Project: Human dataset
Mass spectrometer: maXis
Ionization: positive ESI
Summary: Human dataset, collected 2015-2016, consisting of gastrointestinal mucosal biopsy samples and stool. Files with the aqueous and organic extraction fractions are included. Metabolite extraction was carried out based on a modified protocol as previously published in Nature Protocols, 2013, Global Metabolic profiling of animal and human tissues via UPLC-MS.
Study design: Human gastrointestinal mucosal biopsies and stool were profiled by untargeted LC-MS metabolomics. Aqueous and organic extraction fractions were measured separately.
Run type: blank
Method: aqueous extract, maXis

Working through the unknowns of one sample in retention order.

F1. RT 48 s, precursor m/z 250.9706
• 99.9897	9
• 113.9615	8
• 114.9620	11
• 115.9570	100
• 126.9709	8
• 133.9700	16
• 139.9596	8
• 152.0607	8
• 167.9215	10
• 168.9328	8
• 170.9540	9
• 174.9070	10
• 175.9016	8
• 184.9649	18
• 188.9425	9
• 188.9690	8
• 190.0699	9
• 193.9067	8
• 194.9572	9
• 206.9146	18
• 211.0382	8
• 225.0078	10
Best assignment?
Candidate ion formulas, none certain: C7H8ClN2O2S2+ (50% of fragment height).

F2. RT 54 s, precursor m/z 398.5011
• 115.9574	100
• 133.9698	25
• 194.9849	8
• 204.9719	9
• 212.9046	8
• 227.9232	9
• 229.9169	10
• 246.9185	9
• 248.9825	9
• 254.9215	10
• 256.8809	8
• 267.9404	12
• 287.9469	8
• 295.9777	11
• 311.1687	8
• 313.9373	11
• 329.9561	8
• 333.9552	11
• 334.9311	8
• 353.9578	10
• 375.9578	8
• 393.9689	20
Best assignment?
Reads as inorganic or metal-containing ion. A better scan would help confirm this.

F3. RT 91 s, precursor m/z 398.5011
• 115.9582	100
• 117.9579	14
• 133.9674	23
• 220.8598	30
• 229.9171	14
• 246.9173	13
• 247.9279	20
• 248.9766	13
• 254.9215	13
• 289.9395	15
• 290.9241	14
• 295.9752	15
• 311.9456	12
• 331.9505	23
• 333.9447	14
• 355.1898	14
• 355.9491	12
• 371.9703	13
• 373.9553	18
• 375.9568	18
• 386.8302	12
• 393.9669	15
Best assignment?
Reads as inorganic or metal-containing ion. A better scan would help confirm this.

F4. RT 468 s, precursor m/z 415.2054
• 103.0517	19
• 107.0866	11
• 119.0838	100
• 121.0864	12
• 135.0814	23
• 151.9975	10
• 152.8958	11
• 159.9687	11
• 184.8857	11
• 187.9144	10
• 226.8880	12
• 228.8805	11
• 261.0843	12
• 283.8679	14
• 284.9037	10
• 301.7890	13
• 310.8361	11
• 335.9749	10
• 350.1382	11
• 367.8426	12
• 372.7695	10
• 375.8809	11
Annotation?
Best ion formula, uncertain: C22H32NaO6+. A better scan would help confirm this.

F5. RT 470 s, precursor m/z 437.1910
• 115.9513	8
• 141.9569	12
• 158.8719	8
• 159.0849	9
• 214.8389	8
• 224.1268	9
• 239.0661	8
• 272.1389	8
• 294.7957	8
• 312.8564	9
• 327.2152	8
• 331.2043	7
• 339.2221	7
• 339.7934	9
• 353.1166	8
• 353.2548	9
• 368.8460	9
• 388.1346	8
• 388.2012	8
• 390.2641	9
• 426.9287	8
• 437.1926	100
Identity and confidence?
Best ion formula, uncertain: C24H30NaO6+. A better scan would help confirm this.

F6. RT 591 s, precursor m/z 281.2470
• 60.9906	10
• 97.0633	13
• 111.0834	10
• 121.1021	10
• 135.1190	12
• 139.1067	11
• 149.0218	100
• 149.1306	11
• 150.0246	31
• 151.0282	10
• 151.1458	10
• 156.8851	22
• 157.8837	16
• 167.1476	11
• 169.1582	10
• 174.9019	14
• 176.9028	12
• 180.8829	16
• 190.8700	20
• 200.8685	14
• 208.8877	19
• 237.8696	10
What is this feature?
Best ion formula, uncertain: C18H33O2+. Some main peaks are unassigned, so the spectrum may be mixed.

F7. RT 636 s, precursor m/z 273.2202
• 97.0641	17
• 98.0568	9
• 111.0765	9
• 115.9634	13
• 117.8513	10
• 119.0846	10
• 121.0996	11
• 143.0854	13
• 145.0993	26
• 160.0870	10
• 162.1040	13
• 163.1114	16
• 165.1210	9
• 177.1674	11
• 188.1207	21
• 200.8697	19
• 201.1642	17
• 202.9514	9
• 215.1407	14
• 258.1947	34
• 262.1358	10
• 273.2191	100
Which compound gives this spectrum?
Best ion formula, uncertain: C19H29O+.

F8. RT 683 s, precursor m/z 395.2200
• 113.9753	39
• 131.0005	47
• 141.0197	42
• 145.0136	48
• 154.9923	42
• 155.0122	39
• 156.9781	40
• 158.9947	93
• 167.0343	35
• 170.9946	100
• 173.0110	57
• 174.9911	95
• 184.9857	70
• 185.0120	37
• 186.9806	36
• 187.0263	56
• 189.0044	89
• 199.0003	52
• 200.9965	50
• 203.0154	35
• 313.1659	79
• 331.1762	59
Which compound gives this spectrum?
Reads as metal adduct ion. A better scan would help confirm this.

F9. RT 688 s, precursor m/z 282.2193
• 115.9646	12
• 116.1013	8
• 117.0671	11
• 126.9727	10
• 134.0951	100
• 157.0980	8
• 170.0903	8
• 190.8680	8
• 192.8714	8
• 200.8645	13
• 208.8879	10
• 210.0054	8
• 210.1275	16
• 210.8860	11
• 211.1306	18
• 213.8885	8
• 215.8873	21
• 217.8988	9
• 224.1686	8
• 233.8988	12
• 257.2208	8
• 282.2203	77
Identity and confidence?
C20H28N+; most likely C20H27N as [M+H]+. No structure assigned. A better scan would help confirm this.
Peaks: 282.2203 = C20H28N+ (precursor); 210.1275 = C15H16N+ loss of C5H12; 134.0951 = C9H12N+
Ranked candidates for C20H27N [M+H]+: DBDPA, CC(C)(C)c1ccc(Nc2ccc(C(C)(C)C)cc2)cc1: 0.30; N-phenyl-4-(2,4,4-trimethylpentan-2-yl)aniline, CC(C)(C)CC(C)(C)c1ccc(Nc2ccccc2)cc1: 0.27; none of these: 0.43

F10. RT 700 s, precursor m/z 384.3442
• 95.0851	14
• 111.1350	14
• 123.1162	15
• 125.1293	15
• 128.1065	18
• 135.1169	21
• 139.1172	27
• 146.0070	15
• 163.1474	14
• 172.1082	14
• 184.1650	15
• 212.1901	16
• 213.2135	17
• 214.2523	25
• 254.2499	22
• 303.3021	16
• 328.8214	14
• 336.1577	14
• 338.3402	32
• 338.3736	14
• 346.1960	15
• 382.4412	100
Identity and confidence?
Mass differences fit CH2O2 to 338.3402.

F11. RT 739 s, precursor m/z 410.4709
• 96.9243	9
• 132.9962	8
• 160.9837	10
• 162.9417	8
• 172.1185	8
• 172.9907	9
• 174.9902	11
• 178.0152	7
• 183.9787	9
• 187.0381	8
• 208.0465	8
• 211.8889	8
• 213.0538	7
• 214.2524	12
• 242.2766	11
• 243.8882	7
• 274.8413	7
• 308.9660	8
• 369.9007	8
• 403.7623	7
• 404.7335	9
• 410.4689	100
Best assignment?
Best ion formula, uncertain: C28H60N+.

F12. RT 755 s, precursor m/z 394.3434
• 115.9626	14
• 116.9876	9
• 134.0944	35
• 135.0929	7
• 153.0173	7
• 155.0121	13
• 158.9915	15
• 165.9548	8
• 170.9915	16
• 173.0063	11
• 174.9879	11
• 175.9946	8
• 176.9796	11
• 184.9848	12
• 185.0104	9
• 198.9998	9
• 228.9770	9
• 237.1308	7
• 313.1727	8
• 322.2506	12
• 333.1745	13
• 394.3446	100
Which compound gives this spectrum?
Best ion formula, uncertain: C28H44N+. A better scan would help confirm this. Some main peaks are unassigned, so the spectrum may be mixed.

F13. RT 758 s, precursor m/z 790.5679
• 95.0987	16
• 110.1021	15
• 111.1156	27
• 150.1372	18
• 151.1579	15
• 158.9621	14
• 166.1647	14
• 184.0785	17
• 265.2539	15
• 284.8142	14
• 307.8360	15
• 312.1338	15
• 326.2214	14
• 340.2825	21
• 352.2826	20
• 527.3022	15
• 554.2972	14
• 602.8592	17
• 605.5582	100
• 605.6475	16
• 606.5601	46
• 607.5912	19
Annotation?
Composition C46H81NO7P+; not identified further. A better scan would help confirm this.

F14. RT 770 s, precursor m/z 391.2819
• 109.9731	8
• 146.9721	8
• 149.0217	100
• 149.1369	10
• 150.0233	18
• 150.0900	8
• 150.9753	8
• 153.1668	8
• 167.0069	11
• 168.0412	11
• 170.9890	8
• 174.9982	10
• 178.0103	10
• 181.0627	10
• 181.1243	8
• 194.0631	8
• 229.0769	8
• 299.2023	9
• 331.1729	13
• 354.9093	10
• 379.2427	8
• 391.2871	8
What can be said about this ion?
Best ion formula, uncertain: C24H39O4+. Class: Benzene and substituted derivatives.
Peaks: 391.2871 = C24H39O4+ (precursor); 181.0627 = C13H9O+; 149.0217 = C8H5O3+

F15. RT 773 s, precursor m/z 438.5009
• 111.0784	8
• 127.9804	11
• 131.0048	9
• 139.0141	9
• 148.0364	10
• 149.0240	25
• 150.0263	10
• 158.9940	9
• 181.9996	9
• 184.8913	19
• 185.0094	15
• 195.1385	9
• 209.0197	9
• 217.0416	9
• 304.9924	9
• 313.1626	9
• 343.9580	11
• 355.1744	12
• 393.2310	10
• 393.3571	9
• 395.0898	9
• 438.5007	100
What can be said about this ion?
Best ion formula, uncertain: C30H64N+. A better scan would help confirm this. Some main peaks are unassigned, so the spectrum may be mixed.

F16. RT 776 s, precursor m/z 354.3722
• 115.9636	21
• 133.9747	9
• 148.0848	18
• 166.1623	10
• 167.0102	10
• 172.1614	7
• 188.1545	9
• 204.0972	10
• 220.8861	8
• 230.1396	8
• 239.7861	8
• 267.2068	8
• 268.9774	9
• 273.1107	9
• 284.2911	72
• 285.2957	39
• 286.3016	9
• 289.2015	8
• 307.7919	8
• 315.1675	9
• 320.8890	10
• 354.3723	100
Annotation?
Best ion formula, uncertain: C23H48NO+. Some main peaks are unassigned, so the spectrum may be mixed.

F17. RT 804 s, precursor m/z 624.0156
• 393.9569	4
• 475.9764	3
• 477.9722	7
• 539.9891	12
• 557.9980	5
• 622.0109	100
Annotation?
Reads as inorganic or metal-containing ion.

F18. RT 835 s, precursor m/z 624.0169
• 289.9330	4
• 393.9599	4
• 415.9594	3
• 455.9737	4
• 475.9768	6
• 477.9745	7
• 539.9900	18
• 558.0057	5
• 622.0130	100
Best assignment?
Reads as inorganic or metal-containing ion.

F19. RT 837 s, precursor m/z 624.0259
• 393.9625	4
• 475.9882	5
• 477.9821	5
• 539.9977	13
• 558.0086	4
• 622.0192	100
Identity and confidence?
Reads as inorganic or metal-containing ion. A better scan would help confirm this.

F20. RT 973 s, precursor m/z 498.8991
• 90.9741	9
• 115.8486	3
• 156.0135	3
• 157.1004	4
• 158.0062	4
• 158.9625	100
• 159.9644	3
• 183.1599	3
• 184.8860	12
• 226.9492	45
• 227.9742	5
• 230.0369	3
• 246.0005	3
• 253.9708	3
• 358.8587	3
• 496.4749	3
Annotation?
Reads as inorganic or metal-containing ion.

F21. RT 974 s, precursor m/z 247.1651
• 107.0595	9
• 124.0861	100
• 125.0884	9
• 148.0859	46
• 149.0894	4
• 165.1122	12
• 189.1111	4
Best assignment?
Best ion formula, uncertain: C12H19N6+.
Peaks: 165.1122 = C8H13N4+ loss of C4H6N2; 148.0859 = C8H10N3+ loss of C4H9N3; 124.0861 = C6H10N3+; 107.0595 = C6H7N2+

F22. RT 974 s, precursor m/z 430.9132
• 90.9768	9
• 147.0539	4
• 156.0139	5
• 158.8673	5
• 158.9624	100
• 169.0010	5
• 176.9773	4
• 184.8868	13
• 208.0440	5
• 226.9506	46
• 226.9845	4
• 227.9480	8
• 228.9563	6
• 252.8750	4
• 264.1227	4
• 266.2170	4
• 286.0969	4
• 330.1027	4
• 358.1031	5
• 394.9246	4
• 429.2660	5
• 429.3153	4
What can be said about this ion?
Reads as inorganic or metal-containing ion.
